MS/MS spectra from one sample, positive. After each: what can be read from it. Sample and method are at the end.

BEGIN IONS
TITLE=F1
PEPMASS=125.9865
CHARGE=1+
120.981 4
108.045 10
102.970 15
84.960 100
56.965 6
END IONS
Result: Reads as calcium adduct ion (CaC3H4NO2+). Estimated probability 0.65. Retention 4.0 min.

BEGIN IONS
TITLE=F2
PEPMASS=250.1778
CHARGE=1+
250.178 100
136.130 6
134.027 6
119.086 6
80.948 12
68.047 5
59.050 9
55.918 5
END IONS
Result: Composition C13H25NNaO2+; not identified further. This ion alone may not settle the call. Retention 4.0 min.

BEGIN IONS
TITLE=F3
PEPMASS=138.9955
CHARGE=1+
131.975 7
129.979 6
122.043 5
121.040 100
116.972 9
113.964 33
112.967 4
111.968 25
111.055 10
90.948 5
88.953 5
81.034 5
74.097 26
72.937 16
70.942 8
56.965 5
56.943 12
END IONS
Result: Reads as inorganic or metal-containing ion. Estimated probability 0.80. Retention 4.1 min.

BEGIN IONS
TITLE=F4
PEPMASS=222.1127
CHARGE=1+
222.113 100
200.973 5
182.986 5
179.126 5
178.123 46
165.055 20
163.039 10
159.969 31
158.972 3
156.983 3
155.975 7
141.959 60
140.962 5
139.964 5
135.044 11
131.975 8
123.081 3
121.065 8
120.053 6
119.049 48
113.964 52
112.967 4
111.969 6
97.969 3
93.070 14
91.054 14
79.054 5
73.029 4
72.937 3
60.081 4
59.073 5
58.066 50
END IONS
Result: Tentative composition C12H16NO3+. Estimated probability 0.85. Retention 4.1 min.
Assigned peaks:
222.113 precursor
178.123 C11H16NO+ (loss of CO2)
165.055 C9H9O3+ (loss of C3H7N)
163.039 C9H7O3+ (loss of C3H9N)
135.044 C8H7O2+ (loss of C4H9NO)
123.081 C8H11O+ (loss of C4H5NO2)
121.065 C8H9O+
119.049 C8H7O+
93.070 C7H9+
91.054 C7H7+
79.054 C6H7+
73.029 C3H5O2+
60.081 C3H10N+
58.066 C3H8N+

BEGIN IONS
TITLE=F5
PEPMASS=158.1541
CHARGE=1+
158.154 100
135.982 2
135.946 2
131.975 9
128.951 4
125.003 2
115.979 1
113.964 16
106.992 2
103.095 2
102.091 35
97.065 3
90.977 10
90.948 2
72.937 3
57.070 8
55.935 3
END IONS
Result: C9H20NO+; most likely C9H19NO as [M+H]+. No structure assigned. This scan alone may not settle the call. Estimated probability 0.91. Retention 4.1 min.
Assigned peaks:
158.154 precursor
102.091 C5H12NO+ (loss of C4H8)
57.070 C4H9+

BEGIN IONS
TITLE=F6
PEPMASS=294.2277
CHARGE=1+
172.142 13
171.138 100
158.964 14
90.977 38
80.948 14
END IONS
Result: Composition C14H32NO5+; not identified further. Some main peaks are unassigned, so the spectrum may be mixed. Retention 4.1 min.

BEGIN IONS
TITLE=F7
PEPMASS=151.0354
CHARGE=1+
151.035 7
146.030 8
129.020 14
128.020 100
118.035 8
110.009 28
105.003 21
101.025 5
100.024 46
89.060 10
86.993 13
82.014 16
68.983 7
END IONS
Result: Reads as magnesium adduct ion (MgC5H7N2O2+). Estimated probability 0.79. Retention 4.2 min.

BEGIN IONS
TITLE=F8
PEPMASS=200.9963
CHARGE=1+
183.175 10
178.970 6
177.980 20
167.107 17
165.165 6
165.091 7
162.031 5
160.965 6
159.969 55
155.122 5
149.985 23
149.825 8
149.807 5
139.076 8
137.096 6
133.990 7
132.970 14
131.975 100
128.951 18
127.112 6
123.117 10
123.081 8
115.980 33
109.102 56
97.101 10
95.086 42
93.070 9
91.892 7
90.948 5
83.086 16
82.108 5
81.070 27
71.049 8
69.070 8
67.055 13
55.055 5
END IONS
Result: Reads as iron adduct ion (FeC5H9N2O3+). Estimated probability 0.95. Retention 4.2 min.

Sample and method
Instrument: Q Exactive
Study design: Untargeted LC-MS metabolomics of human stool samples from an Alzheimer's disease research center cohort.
Run type: blank
Study: U19 Stanford ADRC Samples
